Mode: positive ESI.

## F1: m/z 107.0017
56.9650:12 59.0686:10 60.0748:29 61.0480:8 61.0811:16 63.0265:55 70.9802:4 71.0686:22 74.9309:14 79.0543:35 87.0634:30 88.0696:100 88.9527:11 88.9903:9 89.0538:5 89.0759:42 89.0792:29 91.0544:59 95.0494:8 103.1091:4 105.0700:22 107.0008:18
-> Likely inorganic or metal-containing ion. A better scan would help confirm this. Estimated probability 0.78. RT 1.9 min.

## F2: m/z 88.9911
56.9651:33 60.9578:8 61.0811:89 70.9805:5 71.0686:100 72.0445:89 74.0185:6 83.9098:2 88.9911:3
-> Likely inorganic or metal-containing ion. A better scan would help confirm this. Estimated probability 0.69. RT 1.9 min.

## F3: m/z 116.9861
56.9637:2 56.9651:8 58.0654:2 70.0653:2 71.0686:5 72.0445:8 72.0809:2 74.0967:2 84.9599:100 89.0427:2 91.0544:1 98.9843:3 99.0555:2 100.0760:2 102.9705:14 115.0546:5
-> Reads as calcium adduct ion (CaC2H5O3+). Estimated probability 0.66. RT 1.9 min.

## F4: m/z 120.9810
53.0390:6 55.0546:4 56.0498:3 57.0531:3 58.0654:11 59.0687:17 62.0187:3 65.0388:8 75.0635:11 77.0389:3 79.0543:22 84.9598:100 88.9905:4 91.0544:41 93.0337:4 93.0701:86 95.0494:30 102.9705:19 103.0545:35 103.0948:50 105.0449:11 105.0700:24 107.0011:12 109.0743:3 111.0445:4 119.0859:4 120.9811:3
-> Likely inorganic or metal-containing ion. A better scan would help confirm this. Estimated probability 0.78. RT 1.9 min.

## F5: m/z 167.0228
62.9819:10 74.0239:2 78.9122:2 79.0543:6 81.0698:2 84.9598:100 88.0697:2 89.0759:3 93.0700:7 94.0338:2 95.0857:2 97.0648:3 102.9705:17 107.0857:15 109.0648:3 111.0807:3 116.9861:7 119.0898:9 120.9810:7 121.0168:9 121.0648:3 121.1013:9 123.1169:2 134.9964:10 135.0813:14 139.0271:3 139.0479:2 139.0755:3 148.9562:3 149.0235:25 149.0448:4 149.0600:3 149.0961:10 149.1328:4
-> Reads as calcium adduct ion (CaC3H11O5+). A better scan would help confirm this. Estimated probability 0.91. RT 1.9 min.

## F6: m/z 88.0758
60.0446:1 60.0748:4 68.0496:1 70.0653:29[C4H8N+ loss of H2O] 72.9981:1 88.0757:100[C4H10NO+ (precursor)]
-> Composition C4H10NO+; not identified further. A better scan would help confirm this. Estimated probability 0.98. RT 1.9 min.

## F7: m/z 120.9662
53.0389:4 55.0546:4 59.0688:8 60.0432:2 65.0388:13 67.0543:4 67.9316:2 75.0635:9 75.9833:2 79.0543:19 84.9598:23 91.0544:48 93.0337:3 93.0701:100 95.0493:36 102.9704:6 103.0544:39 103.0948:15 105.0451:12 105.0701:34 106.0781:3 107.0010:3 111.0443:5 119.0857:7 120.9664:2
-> No formula scored well. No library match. RT 1.9 min.

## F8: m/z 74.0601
56.0497:100[C3H6N+ loss of H2O] 57.0337:3 57.0450:4 74.0601:31[C3H8NO+ (precursor)]
-> C3H8NO+; most likely C3H7NO as [M+H]+. No structure assigned. Estimated probability 0.95. RT 1.9 min.
Structure candidates for C3H7NO [M+H]+, most likely first: Aminoacetone, CC(=O)CN, p=24%; Acetone oxime, CC(C)=NO, p=6%; N-Methylacetamide, CNC(C)=O, p=3%; 3-Aminopropanal, NCCC=O, p=3%; not listed, p=64%

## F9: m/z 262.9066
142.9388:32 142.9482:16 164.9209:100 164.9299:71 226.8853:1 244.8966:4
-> Likely inorganic or metal-containing ion. Estimated probability 0.80. RT 2.0 min.

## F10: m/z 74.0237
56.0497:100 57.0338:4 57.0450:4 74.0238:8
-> Composition C2H4NO2+; not identified further. May be an in-source fragment. Much of the strong signal is not assigned to this ion. RT 2.0 min.

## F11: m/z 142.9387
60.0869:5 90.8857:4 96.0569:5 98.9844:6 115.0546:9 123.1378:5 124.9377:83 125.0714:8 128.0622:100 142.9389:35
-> No formula scored well. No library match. RT 2.0 min.

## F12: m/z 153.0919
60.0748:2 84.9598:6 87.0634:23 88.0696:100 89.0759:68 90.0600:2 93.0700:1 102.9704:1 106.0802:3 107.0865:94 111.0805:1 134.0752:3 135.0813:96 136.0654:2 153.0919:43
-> Neutral losses: H2O to 135.0813, CH2O2 to 107.0865, CH2O2 + H2O to 89.0759. No formula scored well. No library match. RT 2.0 min.

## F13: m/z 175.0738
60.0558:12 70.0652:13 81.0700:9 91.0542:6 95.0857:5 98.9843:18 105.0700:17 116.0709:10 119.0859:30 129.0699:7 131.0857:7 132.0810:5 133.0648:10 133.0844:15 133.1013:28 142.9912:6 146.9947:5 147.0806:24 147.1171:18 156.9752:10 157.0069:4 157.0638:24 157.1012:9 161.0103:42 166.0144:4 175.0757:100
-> Neutral losses: H2O to 157.0638. Fragments with one fitting formula: 131.0857 C10H11+, 129.0699 C10H9+, 119.0859 C9H11+, 105.0700 C8H9+, 95.0857 C7H11+, 91.0542 C7H7+, 81.0700 C6H9+, 70.0652 C4H8N+. No formula scored well. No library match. RT 2.0 min.

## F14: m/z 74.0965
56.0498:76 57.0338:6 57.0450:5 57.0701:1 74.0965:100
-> Best ion formula, uncertain: C4H12N+. RT 2.0 min.

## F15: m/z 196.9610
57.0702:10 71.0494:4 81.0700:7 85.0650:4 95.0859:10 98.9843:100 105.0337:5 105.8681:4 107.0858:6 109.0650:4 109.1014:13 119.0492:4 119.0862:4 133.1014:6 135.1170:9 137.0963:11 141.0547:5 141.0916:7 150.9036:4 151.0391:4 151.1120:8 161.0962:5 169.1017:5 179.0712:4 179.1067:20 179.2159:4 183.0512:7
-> Possibly a dimer of the ion at 98.9843. Neutral losses: H3PO4 to 98.9843. No formula scored well. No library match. RT 2.0 min.

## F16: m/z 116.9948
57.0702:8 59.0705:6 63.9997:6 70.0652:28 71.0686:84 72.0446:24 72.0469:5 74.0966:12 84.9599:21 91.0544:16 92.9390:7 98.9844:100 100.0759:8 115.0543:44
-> Neutral losses: H2O to 98.9844. No formula scored well. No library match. RT 2.0 min.

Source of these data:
Instrument: Q Exactive HF
Run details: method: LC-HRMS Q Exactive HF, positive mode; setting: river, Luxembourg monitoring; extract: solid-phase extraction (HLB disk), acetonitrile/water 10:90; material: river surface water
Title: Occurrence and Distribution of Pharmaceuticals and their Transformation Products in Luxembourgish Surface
